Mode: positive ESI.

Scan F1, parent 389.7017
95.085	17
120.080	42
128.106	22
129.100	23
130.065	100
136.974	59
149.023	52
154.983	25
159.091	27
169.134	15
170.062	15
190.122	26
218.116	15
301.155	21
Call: Low-mass fragments fit 169.134 C9H17N2O+. Elutes at 8.2 min.

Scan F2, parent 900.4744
169.134	2	C9H17N2O+
301.157	1
413.275	2
435.256	3
582.328	2
702.347	2
755.406	2
756.407	1
801.410	11
802.415	5
803.417	1
856.450	1
857.456	1
900.477	100	C46H67N7NaO10+ (precursor)
Call: Likely formula C46H67N7O10 ([M+Na]+, ion C46H67N7NaO10+). (p = 0.71). Elutes at 8.4 min.
Ranked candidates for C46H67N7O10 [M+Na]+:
  CC(C)C(NC(=O)C(NC(=O)C(NC(=O)C1CCCN1C(=O)C(Cc1ccccc1)NC(=O)C(NC(=O)C(NC(=O)Cc1ccccc1)C(C)C)C(C)O)C(C)C)C(C)C)C(=O)O (in silico) (0.06)
  CCCC(=O)NC(Cc1ccccc1)C(=O)NC(C(=O)NC(Cc1ccccc1)C(=O)N1CCCC1C(=O)NC(C(=O)NC(C(=O)NC(C(=O)O)C(C)C)C(C)C)C(C)C)C(C)O (in silico) (0.05)
  none of these (0.89)

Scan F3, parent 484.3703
95.084	2
129.101	24
130.085	56	C6H12NO2+
131.089	4
147.112	100	C6H15N2O2+
148.115	7
207.174	2
260.197	10
292.263	3
310.274	40	C19H36NO2+
311.278	7
338.269	6	C20H36NO3+
484.374	76	C26H50N3O5+ (precursor)
Call: Likely formula C26H49N3O5 ([M+H]+, ion C26H50N3O5+). (p = 0.85). Elutes at 8.5 min.

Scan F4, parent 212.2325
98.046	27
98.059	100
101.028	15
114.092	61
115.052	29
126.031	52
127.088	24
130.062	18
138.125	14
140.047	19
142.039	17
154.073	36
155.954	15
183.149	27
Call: Unknown. Elutes at 8.5 min.

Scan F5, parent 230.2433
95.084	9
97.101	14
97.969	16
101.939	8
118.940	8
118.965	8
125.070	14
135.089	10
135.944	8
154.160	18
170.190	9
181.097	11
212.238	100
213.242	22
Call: No confident match or formula. Elutes at 8.6 min.

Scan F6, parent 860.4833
120.080	58	C8H10N+
169.133	30	C9H17N2O+
183.113	7	C9H15N2O2+
197.128	33	C10H17N2O2+
217.154	10	C10H21N2O3+
296.197	18
301.154	100
302.158	17
413.276	53
414.278	11
427.234	7
448.223	42
449.226	12
743.410	8
Call: Tentatively xentrivalpeptide A, CC(C)C(NC(=O)Cc1ccccc1)C(=O)NC1C(=O)NC(Cc2ccccc2)C(=O)N2CCCC2C(=O)NC(C(C)C)C(=O)NC(C(C)C)C(=O)NC(C(C)C)C(=O)OC1C or a related isomer (C46H65N7O9, [M+H]+). (p = 0.59). Elutes at 8.8 min.
Ranked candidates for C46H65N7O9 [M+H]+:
  xentrivalpeptide A, CC(C)C(NC(=O)Cc1ccccc1)C(=O)NC1C(=O)NC(Cc2ccccc2)C(=O)N2CCCC2C(=O)NC(C(C)C)C(=O)NC(C(C)C)C(=O)NC(C(C)C)C(=O)OC1C (0.14)
  none of these (0.86)

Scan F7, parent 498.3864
101.106	2
129.101	22
130.085	51	C6H12NO2+
131.089	3
147.112	97	C6H15N2O2+
148.115	5
260.197	8
306.279	4
324.289	35	C20H38NO2+
325.293	7
352.284	6	C21H38NO3+
498.389	100	C27H52N3O5+ (precursor)
Call: Likely formula C27H51N3O5 ([M+H]+, ion C27H52N3O5+). (p = 0.81). Elutes at 8.8 min.

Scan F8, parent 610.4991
95.084	8	C7H11+
109.100	13	C8H13+
111.115	5	C8H15+
119.083	8	C9H11+
121.099	5	C9H13+
123.116	4	C9H15+
133.100	7	C10H13+
135.116	7	C10H15+
400.186	10
400.689	14
408.174	5
408.670	5
557.459	5
610.503	100	C36H68NO6+ (precursor)
Call: Ion formula probably C36H68NO6+. (p = 0.58). Elutes at 9.0 min.

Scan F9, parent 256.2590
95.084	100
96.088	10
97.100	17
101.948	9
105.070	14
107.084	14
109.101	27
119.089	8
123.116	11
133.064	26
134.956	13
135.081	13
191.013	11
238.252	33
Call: Ranked ion formulas (unconfirmed): C16H34NO+, score 0.25. Elutes at 9.0 min.

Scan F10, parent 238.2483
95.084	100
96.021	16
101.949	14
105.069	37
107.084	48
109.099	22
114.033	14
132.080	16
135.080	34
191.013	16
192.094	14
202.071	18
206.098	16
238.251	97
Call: Ion formula probably C16H32N+. This scan alone may not settle the call. Much of the strong signal is not assigned to this ion. Elutes at 9.1 min.

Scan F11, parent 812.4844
120.080	41	C8H10N+
169.133	40	C9H17N2O+
197.128	31	C10H17N2O2+
253.155	59
296.197	26
372.228	31
400.223	39
413.276	23
526.302	16
625.369	71
626.373	25
643.380	100
644.383	35
812.488	30	C42H66N7O9+ (precursor)
Call: Tentatively Xentrivalpeptide D, CCCC(=O)NC(C(=O)NC1C(=O)NC(Cc2ccccc2)C(=O)N2CCCC2C(=O)NC(C(C)C)C(=O)NC(C(C)C)C(=O)NC(C(C)C)C(=O)OC1C)C(C)C or a related isomer (C42H65N7O9, [M+H]+). (p = 0.52). Elutes at 9.1 min.
Ranked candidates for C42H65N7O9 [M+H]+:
  Xentrivalpeptide D, CCCC(=O)NC(C(=O)NC1C(=O)NC(Cc2ccccc2)C(=O)N2CCCC2C(=O)NC(C(C)C)C(=O)NC(C(C)C)C(=O)NC(C(C)C)C(=O)OC1C)C(C)C (0.26)
  none of these (0.74)

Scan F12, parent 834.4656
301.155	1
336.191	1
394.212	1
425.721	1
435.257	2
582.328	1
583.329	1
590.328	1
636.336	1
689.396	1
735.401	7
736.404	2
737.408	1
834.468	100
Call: Tentatively Xentrivalpeptide D, CCCC(=O)NC(C(=O)NC1C(=O)NC(Cc2ccccc2)C(=O)N2CCCC2C(=O)NC(C(C)C)C(=O)NC(C(C)C)C(=O)NC(C(C)C)C(=O)OC1C)C(C)C or a related isomer (C42H65N7O9, [M+Na]+). Class: Peptidomimetics. Another ion of the same compound would help confirm this. (p = 0.51). Elutes at 9.1 min.

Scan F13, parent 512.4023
129.102	33
130.085	48	C6H12NO2+
147.112	100	C6H15N2O2+
148.114	13
260.200	13	C17H26NO+
268.931	10
338.307	29	C21H40NO2+
366.297	22
370.234	9	C18H32N3O5+
437.191	20
437.261	11
438.198	14
500.917	10
512.406	82	C28H54N3O5+ (precursor)
Call: Ion formula probably C28H54N3O5+. (p = 0.60). Elutes at 9.2 min.

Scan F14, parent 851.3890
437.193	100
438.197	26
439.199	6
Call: Ion formula probably C48H60NaO12+. (p = 0.74). Elutes at 9.2 min.

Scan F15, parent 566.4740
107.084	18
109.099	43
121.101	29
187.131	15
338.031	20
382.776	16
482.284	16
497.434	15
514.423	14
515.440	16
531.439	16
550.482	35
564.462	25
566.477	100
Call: Ion formula probably C34H64NO5+. Elutes at 9.2 min.

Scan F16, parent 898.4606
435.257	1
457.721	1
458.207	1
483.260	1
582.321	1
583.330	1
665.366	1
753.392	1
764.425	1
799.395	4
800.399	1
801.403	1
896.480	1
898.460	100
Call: Likely formula C46H65N7O10 ([M+Na]+, ion C46H65N7NaO10+). Another ion of the same compound would help confirm this. (p = 0.76). Elutes at 9.3 min.

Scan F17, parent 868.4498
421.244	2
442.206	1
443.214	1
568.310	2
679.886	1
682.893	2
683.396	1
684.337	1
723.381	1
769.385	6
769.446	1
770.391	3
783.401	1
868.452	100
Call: Ion formula probably C45H63N7NaO9+. This scan alone may not settle the call. (p = 0.74). Elutes at 9.4 min.

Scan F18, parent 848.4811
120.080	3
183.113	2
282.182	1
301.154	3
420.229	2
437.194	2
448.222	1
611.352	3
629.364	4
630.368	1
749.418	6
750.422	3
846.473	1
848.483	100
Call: Ion formula probably C45H64N7O9+. The selected precursor is its M+2 isotope peak. (p = 0.58). Elutes at 9.4 min.

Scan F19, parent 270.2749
95.085	83	C7H11+
96.087	14
97.101	20	C7H13+
97.968	21
109.099	36	C8H13+
121.104	12
136.976	13
152.067	16
167.060	62
181.083	16
185.072	13
252.268	100	C17H34N+
253.271	38
253.303	11
Call: Ion formula probably C17H36NO+. This scan alone may not settle the call. (p = 0.79). Elutes at 9.4 min.

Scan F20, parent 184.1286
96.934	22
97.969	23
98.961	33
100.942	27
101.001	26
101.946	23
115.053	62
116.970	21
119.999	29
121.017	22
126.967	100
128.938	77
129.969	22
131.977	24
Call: No confident match or formula. Elutes at 9.5 min.

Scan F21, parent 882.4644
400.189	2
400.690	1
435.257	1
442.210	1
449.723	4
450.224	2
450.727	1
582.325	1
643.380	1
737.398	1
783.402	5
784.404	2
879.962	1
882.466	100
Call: Tentatively xentrivalpeptide A, CC(C)C(NC(=O)Cc1ccccc1)C(=O)NC1C(=O)NC(Cc2ccccc2)C(=O)N2CCCC2C(=O)NC(C(C)C)C(=O)NC(C(C)C)C(=O)NC(C(C)C)C(=O)OC1C or a related isomer (C46H65N7O9, [M+Na]+). Another ion of the same compound would help confirm this. (p = 0.56). Elutes at 9.6 min.

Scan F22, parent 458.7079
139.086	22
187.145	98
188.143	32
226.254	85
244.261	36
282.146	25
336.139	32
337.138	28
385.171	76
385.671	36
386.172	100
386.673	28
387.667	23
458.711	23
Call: No confident match or formula. Elutes at 9.7 min.

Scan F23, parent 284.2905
95.084	45	C7H11+
97.100	10	C7H13+
109.100	17	C8H13+
191.085	29
192.093	44
193.097	9
202.077	12
203.084	11
204.091	10
205.100	6
220.089	38
221.092	6
266.284	100	C18H36N+
267.287	25
Call: Likely formula C18H37NO ([M+H]+, ion C18H38NO+). (p = 0.75). Elutes at 9.8 min.

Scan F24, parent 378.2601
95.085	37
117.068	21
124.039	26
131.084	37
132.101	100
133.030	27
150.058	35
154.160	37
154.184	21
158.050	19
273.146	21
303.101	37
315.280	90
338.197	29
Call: Composition C22H36NO4+; not identified further. This scan alone may not settle the call. Much of the strong signal is not assigned to this ion. Elutes at 9.8 min.

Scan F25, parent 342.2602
95.084	32	C7H11+
105.069	5	C8H9+
107.084	4
109.100	24	C8H13+
119.084	10	C9H11+
123.117	3
130.085	8	C6H12NO2+
132.101	100	C6H14NO2+
133.103	8
147.115	5	C11H15+
156.100	4	C8H14NO2+
175.148	9	C13H19+
278.248	7	C18H32NO+
324.255	7	C19H34NO3+
Call: Ion formula probably C19H36NO4+. (p = 0.75). Elutes at 9.8 min.

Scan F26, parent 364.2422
95.083	2
104.052	2
109.099	3
129.105	3
130.081	2
131.083	2
134.978	2
150.057	2
154.085	2	C8H12NO2+
212.059	3
224.091	2
251.162	31
252.167	2
364.246	100	C19H35NNaO4+ (precursor)
Call: Ion formula probably C19H35NNaO4+. Another ion of the same compound would help confirm this. (p = 0.73). Elutes at 9.8 min.

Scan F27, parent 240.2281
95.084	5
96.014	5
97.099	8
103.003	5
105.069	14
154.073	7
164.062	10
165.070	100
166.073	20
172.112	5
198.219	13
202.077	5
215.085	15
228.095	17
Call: Ion formula probably C15H30NO+. This scan alone may not settle the call. Much of the strong signal is not assigned to this ion. Elutes at 9.9 min.

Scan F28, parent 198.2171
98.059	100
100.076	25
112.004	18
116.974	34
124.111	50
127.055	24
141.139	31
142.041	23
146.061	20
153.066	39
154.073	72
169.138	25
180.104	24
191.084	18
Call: Unknown. Elutes at 9.9 min.

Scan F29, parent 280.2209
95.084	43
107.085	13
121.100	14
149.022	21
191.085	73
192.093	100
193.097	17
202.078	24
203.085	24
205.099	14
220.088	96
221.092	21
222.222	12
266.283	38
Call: Ion formula probably C15H31NNaO2+. Another ion of the same compound would help confirm this. Much of the strong signal is not assigned to this ion. Elutes at 9.9 min.

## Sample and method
Organism: Photorhabdus or Xenorhabdus
Mass spectrometer: impact
Preparation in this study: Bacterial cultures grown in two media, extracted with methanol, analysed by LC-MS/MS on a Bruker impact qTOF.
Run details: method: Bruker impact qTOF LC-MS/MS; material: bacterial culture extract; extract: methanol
Dataset: PhotoXeno Thai screen
Tags: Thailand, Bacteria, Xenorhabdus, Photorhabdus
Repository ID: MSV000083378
